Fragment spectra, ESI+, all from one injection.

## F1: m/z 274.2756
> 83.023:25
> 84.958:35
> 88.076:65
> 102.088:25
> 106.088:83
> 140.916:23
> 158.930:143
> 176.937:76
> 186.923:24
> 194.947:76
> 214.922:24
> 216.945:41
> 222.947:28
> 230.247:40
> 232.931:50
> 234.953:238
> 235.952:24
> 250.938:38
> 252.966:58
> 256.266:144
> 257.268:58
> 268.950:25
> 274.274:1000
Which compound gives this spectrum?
The ion is C16H36NO2+. Observed at 314 s.

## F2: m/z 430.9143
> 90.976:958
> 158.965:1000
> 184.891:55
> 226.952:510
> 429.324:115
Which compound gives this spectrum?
Reads as salt cluster ion (C6H6O12Na7+). Observed at 617 s.

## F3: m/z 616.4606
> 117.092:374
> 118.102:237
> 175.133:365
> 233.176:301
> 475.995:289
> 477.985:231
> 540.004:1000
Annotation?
The ion is C30H66NO11+. Some main peaks are unassigned, so the spectrum may be mixed. Observed at 338 s.

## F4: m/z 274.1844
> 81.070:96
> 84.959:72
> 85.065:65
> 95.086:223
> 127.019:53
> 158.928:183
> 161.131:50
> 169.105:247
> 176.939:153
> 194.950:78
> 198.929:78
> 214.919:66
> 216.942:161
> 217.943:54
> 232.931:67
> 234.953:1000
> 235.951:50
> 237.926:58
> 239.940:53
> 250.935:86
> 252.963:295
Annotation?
Likely inorganic or metal-containing ion. Observed at 281 s.

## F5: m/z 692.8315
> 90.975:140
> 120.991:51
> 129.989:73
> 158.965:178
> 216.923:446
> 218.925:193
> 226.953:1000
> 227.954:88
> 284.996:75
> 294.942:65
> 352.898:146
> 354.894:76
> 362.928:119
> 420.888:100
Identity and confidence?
Likely inorganic or metal-containing ion. Observed at 633 s.

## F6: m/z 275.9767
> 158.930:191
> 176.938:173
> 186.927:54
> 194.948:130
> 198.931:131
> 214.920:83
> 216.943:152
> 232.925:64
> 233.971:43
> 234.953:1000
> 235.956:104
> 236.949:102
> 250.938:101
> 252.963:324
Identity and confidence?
Likely inorganic or metal-containing ion. Observed at 272 s.

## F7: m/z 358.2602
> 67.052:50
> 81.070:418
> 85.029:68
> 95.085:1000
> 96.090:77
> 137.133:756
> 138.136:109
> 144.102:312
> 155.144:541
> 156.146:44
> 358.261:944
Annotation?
C19H36NO5+; most likely C19H35NO5 as [M+H]+. No structure assigned. Observed at 280 s.
Fragment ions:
- 81.070 C6H9+
- 85.029 C4H5O2+
- 95.085 C7H11+
- 137.133 C10H17+
- 144.102 C7H14NO2+
- 155.144 C10H19O+
- 358.261 C19H36NO5+ precursor

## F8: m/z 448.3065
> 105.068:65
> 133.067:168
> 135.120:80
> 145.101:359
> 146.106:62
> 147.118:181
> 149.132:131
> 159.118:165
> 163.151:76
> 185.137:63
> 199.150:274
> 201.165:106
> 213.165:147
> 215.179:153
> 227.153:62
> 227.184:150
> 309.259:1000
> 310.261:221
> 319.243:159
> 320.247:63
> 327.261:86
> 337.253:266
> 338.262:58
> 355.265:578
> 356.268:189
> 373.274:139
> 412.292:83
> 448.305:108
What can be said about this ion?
The ion is C26H42NO5+. This scan alone may not settle the call. Observed at 303 s.
Fragment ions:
- 133.067 C9H9O+
- 145.101 C11H13+
- 147.118 C11H15+
- 149.132 C11H17+
- 159.118 C12H15+
- 199.150 C15H19+
- 201.165 C15H21+
- 213.165 C16H21+
- 215.179 C16H23+
- 309.259 C23H33+
- 319.243 C24H31+
- 337.253 C24H33O+
- 355.265 C24H35O2+ (loss of C2H7NO3)
- 373.274 C24H37O3+ (loss of C2H5NO2)
- 448.305 C26H42NO5+ precursor

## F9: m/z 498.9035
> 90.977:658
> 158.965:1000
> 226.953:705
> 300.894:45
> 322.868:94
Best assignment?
Reads as salt cluster ion (C7H3O10F6Na6+). Observed at 591 s.

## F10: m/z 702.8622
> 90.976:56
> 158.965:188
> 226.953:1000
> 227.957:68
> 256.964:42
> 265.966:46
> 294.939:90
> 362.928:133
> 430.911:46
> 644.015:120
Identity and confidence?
Reads as salt cluster ion (C7H14O21P2Na9+). Observed at 623 s.

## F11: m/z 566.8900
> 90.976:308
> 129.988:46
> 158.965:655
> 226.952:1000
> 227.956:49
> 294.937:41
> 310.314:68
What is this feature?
Likely inorganic or metal-containing ion. Observed at 609 s.

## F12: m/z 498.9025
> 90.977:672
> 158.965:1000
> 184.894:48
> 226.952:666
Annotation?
Reads as salt cluster ion (C7H3O10F6Na6+). Observed at 624 s.

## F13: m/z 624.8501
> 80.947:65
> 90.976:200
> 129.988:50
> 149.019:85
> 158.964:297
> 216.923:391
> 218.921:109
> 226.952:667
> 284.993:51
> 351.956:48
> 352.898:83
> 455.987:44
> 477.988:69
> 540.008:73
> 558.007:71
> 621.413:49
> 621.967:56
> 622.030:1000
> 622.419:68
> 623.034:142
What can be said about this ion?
Likely inorganic or metal-containing ion. This scan alone may not settle the call. Observed at 637 s.

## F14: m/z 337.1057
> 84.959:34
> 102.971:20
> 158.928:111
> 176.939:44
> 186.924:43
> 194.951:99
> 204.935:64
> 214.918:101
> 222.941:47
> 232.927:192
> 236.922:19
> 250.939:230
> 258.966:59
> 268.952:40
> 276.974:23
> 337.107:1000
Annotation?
Best ion formula, uncertain: C18H18NaO5+. This scan alone may not settle the call. Observed at 358 s.

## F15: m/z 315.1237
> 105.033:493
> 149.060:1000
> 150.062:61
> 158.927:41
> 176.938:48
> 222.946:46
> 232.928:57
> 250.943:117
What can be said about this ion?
Likely Diethylene glycol dibenzoate, O=C(OCCOCCOC(=O)c1ccccc1)c1ccccc1 (C18H18O5, [M+H]+). Observed at 359 s.
Chance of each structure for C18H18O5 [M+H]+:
- Diethylene glycol dibenzoate, O=C(OCCOCCOC(=O)c1ccccc1)c1ccccc1 0.83
- something else 0.17
Fragment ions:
- 105.033 C7H5O+ benzoyl
- 149.060 C9H9O2+

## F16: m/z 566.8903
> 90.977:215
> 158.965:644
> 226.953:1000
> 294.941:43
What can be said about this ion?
Likely inorganic or metal-containing ion. Observed at 641 s.

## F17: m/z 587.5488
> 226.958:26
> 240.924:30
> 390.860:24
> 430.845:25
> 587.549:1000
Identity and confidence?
Likely inorganic or metal-containing ion. This scan alone may not settle the call. Observed at 578 s.

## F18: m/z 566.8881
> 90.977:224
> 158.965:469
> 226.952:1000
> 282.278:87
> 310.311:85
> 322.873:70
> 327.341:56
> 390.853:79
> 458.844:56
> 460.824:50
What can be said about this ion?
Likely inorganic or metal-containing ion. Observed at 574 s.

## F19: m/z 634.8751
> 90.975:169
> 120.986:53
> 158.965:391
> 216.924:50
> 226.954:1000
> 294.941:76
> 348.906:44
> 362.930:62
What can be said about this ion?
Likely inorganic or metal-containing ion. Observed at 616 s.

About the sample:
Organism: Homo sapiens
MS platform: impact
Method: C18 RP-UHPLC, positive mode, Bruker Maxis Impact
Clinical group: type 1 diabetes
Material: Urine
Study: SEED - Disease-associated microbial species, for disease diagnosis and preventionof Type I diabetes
